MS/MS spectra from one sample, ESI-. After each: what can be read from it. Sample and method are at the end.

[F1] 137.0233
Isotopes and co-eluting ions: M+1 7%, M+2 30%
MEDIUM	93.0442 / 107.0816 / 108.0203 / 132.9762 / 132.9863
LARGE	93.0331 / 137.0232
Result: Precursor loses CO2 to 93.0331. Observed at 2010 s. CE 21.5.

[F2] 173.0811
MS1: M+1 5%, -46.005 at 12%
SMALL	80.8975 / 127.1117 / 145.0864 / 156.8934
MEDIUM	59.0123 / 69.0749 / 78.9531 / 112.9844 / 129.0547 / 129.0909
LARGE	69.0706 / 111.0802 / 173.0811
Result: Precursor loses CO2 to 129.0909. Observed at 2010 s. CE 21.5.

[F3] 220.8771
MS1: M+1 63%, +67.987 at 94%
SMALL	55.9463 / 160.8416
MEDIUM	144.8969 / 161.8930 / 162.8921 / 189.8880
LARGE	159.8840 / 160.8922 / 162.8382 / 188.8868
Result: Likely inorganic or metal-containing ion. (p = 0.80). Observed at 2011 s. CE 21.5.

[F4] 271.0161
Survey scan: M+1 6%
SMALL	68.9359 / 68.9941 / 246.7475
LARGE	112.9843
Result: Likely inorganic or metal-containing ion. (p = 0.65). Observed at 2009 s. CE 21.5.

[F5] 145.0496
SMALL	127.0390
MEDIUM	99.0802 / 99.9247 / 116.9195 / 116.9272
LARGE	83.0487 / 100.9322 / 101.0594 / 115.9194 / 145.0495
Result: Likely inorganic or metal-containing ion. This scan alone may not settle the call. (p = 0.78) The spectrum may be mixed. Observed at 2009 s. CE 21.5.

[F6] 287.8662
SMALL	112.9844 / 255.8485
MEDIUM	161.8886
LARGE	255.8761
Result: Likely inorganic or metal-containing ion. This scan alone may not settle the call. (p = 0.78). Observed at 2011 s. CE 21.5.

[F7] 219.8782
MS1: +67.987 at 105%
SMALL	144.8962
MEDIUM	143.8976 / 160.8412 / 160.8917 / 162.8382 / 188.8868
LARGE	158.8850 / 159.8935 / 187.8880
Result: Likely inorganic or metal-containing ion. (p = 0.80). Observed at 2011 s. CE 21.5.

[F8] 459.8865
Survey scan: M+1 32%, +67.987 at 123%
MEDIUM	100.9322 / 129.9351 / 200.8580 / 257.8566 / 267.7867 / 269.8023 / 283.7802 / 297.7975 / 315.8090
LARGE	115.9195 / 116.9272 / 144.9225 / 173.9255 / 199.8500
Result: Likely inorganic or metal-containing ion. (p = 0.80). Observed at 2008 s. CE 21.5.

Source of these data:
Organism: Solanum lycopersicum
Acquired on: Thermo Q Exactive Plus Orbitrap
Preparation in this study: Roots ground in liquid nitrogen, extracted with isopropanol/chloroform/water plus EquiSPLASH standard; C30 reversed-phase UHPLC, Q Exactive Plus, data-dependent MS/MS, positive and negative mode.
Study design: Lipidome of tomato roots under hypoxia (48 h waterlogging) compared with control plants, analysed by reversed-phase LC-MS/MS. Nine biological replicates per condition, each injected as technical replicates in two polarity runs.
Method: C30 reversed phase, negative mode
Material: roots
Strain: Moneymaker
Treatment: hypoxia (48 h waterlogging)
Extract: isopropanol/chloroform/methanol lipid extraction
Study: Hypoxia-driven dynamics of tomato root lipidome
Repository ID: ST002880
